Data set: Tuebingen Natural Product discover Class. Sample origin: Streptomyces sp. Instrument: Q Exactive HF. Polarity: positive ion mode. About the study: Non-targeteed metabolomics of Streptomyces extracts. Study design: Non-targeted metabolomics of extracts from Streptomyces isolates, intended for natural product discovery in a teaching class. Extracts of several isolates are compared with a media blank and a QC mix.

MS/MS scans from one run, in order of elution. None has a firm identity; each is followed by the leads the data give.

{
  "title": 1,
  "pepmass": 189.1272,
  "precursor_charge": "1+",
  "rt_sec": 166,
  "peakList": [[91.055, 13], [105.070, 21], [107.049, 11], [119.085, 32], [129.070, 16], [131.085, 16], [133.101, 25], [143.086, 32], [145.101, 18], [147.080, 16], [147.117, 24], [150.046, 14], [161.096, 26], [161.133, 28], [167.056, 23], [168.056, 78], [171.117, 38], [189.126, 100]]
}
The ion is C13H17O+.
Peak formulas, by exact mass: m/z 91.055 C7H7+ | m/z 105.070 C8H9+ | m/z 107.049 C7H7O+ | m/z 119.085 C9H11+ | m/z 129.070 C10H9+ | m/z 131.085 C10H11+ | m/z 133.101 C10H13+ | m/z 143.086 C11H11+ | m/z 145.101 C11H13+ | m/z 147.080 C10H11O+ | m/z 147.117 C11H15+ | m/z 161.096 C11H13O+ | m/z 161.133 C12H17+ | m/z 171.117 C13H15+ | m/z 189.126 C13H17O+ (precursor)

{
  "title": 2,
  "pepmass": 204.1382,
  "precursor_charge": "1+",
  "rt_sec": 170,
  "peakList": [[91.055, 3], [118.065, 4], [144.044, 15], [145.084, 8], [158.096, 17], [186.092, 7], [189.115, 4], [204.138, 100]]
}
Best ion formula, uncertain: C13H18NO+.

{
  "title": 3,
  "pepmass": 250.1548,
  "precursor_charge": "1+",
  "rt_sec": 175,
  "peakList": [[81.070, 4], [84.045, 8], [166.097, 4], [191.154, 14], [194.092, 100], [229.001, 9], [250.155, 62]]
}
Best ion formula, uncertain: C13H20N3O2+.
Peak formulas, by exact mass: m/z 81.070 C6H9+ | m/z 84.045 C4H6NO+ | m/z 191.154 C12H19N2+ | m/z 194.092 C9H12N3O2+ | m/z 250.155 C13H20N3O2+ (precursor)

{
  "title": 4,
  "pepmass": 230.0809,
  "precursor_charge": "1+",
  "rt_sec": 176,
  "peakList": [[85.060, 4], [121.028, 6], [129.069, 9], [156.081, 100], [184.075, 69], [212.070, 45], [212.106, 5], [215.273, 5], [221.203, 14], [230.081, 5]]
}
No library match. Tentative formulas, best first: C13H12NO3+ (score 0.97, explains 49%). The first would be C13H11NO3 as [M+H]+. Assuming C13H12NO3+: fragments: 212.070 C13H10NO2+, 184.075 C12H10NO+, 156.081 C11H10N+, 129.069 C10H9+, 121.028 C7H5O2+. Losses from the precursor: H2O to 212.070, CH2O2 to 184.075, C2H2O3 to 156.081.

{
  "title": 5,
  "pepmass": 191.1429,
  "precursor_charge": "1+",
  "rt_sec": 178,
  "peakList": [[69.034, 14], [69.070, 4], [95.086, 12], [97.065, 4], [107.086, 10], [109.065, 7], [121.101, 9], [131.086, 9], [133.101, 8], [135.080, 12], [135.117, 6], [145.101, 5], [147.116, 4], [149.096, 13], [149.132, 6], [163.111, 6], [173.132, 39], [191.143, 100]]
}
Likely formula C13H18O ([M+H]+, ion C13H19O+).
Structure candidates for C13H18O [M+H]+, most likely first: Damascenone, CC=CC(=O)C1=C(C)C=CCC1(C)C (0.18) | 4-[(E)-but-2-enylidene]-3,5,5-trimethylcyclohex-2-en-1-one, CC=CC=C1C(C)=CC(=O)CC1(C)C (0.14) | 4,8,8a-trimethyl-1,4a,5,6-tetrahydronaphthalen-2-one, CC1=CC(=O)CC2(C)C(C)=CCCC12 (0.05) | not listed (0.63)
Peak formulas, by exact mass: m/z 69.034 C4H5O+ | m/z 69.070 C5H9+ | m/z 95.086 C7H11+ | m/z 97.065 C6H9O+ | m/z 107.086 C8H11+ | m/z 109.065 C7H9O+ | m/z 121.101 C9H13+ | m/z 131.086 C10H11+ | m/z 133.101 C10H13+ | m/z 135.080 C9H11O+ | m/z 135.117 C10H15+ | m/z 145.101 C11H13+ | m/z 147.116 C11H15+ | m/z 149.096 C10H13O+ | m/z 149.132 C11H17+ | m/z 163.111 C11H15O+ | m/z 173.132 C13H17+ | m/z 191.143 C13H19O+ (precursor)

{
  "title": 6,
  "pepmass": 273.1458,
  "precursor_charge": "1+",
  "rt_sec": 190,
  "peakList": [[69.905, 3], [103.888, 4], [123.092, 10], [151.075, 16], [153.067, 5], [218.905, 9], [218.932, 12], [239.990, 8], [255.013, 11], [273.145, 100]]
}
Tentatively Gemfibrozil, Cc1ccc(C)c(OCCCC(C)(C)C(=O)O)c1 (C15H22O3, [M+Na]+).

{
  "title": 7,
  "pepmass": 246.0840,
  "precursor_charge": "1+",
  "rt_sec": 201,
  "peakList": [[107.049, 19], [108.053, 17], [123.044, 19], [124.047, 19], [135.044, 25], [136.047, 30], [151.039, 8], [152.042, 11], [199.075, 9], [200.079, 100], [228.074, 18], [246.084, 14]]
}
Best ion formula, uncertain: C14H13O4+. What was isolated is the M+1 isotope of that ion.

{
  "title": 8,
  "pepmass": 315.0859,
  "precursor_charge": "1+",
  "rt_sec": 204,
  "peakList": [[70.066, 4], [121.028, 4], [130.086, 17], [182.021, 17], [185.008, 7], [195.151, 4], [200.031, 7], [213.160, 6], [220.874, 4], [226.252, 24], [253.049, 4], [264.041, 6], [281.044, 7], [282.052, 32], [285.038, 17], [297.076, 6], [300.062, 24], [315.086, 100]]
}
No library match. Formula: undetermined. Losses from the precursor: H2O to 297.076. By mass alone: 70.066 C4H8N+.

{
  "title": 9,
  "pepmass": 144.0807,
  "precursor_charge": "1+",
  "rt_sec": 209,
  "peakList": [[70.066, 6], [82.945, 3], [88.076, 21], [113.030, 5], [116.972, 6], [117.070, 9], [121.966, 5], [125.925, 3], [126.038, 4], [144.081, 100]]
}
The ion is C10H10N+.

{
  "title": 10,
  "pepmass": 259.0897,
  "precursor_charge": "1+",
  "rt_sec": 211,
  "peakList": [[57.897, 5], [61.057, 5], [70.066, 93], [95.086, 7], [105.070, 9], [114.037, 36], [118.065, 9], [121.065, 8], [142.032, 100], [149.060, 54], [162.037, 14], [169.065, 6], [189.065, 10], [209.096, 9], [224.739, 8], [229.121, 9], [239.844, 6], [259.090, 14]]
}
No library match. Formula: undetermined. By mass alone: 121.065 C8H9O+, 118.065 C8H8N+, 105.070 C8H9+, 70.066 C4H8N+. Possible markers: 70.066 (proline immonium).

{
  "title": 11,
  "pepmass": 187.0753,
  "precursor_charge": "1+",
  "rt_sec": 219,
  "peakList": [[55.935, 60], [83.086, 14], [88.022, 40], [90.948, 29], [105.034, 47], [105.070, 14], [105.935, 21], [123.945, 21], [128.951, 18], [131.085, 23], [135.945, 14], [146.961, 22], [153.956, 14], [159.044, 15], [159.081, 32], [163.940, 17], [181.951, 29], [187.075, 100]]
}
Best ion formula, uncertain: C12H11O2+. May be an in-source fragment. Much of the strong signal is not assigned to this ion.

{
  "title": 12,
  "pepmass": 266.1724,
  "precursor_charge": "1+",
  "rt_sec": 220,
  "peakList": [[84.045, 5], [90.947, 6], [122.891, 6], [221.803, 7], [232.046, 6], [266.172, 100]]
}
The ion is C13H25NNaO3+. This ion alone may not settle the call.

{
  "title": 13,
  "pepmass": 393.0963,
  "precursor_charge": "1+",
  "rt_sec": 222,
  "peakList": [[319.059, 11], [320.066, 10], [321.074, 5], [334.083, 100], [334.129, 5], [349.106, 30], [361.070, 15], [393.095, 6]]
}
Likely formula C22H16O7 ([M+H]+, ion C22H17O7+).
Structure candidates for C22H16O7 [M+H]+, most likely first: Bisanhydrorutilantinone, CCc1ccc2c(O)c3c(cc2c1C(=O)OC)C(=O)c1c(O)ccc(O)c1C3=O (0.32) | CCc1ccc2c(O)c3c(cc2c1C(=O)OC)C(=O)c1cc(O)cc(O)c1C3=O (0.03) | not listed (0.65)
Peak formulas, by exact mass: m/z 334.083 C20H14O5+• | m/z 349.106 C21H17O5+ | m/z 361.070 C21H13O6+ | m/z 393.095 C22H17O7+ (precursor)

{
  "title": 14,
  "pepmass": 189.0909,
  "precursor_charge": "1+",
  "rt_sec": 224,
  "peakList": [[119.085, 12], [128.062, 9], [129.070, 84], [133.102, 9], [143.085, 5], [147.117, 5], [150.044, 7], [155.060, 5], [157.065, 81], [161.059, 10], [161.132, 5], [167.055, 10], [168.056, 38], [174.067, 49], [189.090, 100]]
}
Likely formula C12H12O2 ([M+H]+, ion C12H13O2+).
Peak formulas, by exact mass: m/z 119.085 C9H11+ | m/z 128.062 C10H8+• | m/z 129.070 C10H9+ | m/z 133.102 C10H13+ | m/z 143.085 C11H11+ | m/z 157.065 C11H9O+ | m/z 161.059 C10H9O2+ | m/z 174.067 C11H10O2+• | m/z 189.090 C12H13O2+ (precursor)

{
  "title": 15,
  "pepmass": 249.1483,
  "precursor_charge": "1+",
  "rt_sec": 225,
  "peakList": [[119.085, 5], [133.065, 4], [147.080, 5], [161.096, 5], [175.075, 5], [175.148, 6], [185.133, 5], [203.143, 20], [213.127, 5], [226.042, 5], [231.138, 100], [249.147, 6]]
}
Likely Atractylenolide III, C=C1CCCC2(C)CC3(O)OC(=O)C(C)=C3CC12 (C15H20O3, [M+H]+).
Structure candidates for C15H20O3 [M+H]+, most likely first: Atractylenolide III, C=C1CCCC2(C)CC3(O)OC(=O)C(C)=C3CC12 (0.79) | Terrecyclic Acid, C=C1C(=O)CC2C3CCC(C(=O)O)C12CC3(C)C (0.04) | not listed (0.17)
Peak formulas, by exact mass: m/z 119.085 C9H11+ | m/z 133.065 C9H9O+ | m/z 147.080 C10H11O+ | m/z 161.096 C11H13O+ | m/z 175.075 C11H11O2+ | m/z 175.148 C13H19+ | m/z 185.133 C14H17+ | m/z 203.143 C14H19O+ | m/z 213.127 C15H17O+ | m/z 231.138 C15H19O2+ | m/z 249.147 C15H21O3+ (precursor)

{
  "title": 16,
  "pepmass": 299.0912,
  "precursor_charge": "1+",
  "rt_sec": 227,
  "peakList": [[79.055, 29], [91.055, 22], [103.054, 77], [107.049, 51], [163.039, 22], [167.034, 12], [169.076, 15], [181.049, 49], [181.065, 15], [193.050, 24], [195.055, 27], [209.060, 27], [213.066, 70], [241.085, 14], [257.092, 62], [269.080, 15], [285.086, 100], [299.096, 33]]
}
The ion is C17H15O5+.
Peak formulas, by exact mass: m/z 79.055 C6H7+ | m/z 91.055 C7H7+ | m/z 103.054 C8H7+ | m/z 107.049 C7H7O+ | m/z 163.039 C9H7O3+ | m/z 167.034 C8H7O4+ | m/z 181.049 C9H9O4+ | m/z 181.065 C13H9O+ | m/z 193.050 C10H9O4+ | m/z 209.060 C14H9O2+ | m/z 241.085 C15H13O3+

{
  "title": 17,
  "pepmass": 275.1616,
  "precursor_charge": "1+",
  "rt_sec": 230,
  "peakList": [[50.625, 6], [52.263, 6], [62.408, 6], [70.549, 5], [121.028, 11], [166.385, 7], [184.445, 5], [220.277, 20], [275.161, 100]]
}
Best ion formula, uncertain: C15H24NaO3+. This ion alone may not settle the call.

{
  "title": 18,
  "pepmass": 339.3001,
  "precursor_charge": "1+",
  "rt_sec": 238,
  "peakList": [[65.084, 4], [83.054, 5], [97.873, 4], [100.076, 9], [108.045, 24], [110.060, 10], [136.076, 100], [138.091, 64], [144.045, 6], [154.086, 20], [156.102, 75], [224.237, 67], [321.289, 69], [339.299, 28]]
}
Best ion formula, uncertain: C20H39N2O2+.
Peak formulas, by exact mass: m/z 100.076 C5H10NO+ | m/z 108.045 C6H6NO+ | m/z 110.060 C6H8NO+ | m/z 136.076 C8H10NO+ | m/z 138.091 C8H12NO+ | m/z 154.086 C8H12NO2+ | m/z 156.102 C8H14NO2+ | m/z 224.237 C15H30N+ | m/z 339.299 C20H39N2O2+ (precursor)

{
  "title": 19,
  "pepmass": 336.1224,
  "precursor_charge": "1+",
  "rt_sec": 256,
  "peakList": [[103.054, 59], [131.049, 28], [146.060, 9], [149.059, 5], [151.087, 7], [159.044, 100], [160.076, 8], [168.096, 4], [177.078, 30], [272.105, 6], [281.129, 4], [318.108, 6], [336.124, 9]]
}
Best ion formula, uncertain: C20H18NO4+.
Peak formulas, by exact mass: m/z 103.054 C8H7+ | m/z 131.049 C9H7O+ | m/z 146.060 C9H8NO+ | m/z 149.059 C9H9O2+ | m/z 159.044 C10H7O2+ | m/z 160.076 C10H10NO+ | m/z 177.078 C10H11NO2+• | m/z 336.124 C20H18NO4+ (precursor)

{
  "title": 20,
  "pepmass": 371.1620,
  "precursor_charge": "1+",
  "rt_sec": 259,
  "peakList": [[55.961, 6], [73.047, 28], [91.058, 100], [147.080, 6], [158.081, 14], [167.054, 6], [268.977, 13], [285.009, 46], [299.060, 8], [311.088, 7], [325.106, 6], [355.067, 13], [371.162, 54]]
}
Likely siloxane background ion.

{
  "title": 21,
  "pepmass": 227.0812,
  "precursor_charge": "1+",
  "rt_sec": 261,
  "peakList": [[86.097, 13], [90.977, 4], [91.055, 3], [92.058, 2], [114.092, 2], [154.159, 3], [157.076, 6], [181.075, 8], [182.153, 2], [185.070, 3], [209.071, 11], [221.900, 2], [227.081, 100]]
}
Best ion formula, uncertain: C13H11N2O2+.
Structure candidates for C13H10N2O2 [M+H]+, most likely first: Sphecoline G, CC(=O)c1nc(O)cc2c1[nH]c1ccccc12 (0.06) | 9-aminoacridine-2,4-diol, Nc1c2ccccc2nc2c(O)cc(O)cc12 (0.04) | not listed (0.90)
Peak formulas, by exact mass: m/z 91.055 C7H7+ | m/z 157.076 C10H9N2+ | m/z 181.075 C12H9N2+ | m/z 185.070 C11H9N2O+ | m/z 209.071 C13H9N2O+ | m/z 227.081 C13H11N2O2+ (precursor)

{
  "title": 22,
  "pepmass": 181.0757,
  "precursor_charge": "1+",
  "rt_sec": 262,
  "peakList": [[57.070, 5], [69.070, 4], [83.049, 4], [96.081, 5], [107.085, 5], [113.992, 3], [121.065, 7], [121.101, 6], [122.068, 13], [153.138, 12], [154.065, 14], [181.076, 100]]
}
Best ion formula, uncertain: C12H9N2+.

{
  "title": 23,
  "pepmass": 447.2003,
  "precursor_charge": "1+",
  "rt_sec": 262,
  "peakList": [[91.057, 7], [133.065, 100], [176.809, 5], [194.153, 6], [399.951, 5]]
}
Best ion formula, uncertain: C24H31O8+. This ion alone may not settle the call.
Peak formulas, by exact mass: m/z 133.065 C9H9O+

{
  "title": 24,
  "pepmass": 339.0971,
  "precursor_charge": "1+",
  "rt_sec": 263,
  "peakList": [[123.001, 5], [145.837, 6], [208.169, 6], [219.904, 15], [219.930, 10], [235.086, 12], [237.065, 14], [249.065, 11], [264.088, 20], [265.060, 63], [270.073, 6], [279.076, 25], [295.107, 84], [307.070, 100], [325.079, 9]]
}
Best ion formula, uncertain: C18H15N2O5+.

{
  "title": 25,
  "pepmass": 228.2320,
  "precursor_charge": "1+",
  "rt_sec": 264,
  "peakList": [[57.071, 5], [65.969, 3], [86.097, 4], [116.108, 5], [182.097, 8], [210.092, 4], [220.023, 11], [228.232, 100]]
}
Best ion formula, uncertain: C14H30NO+.
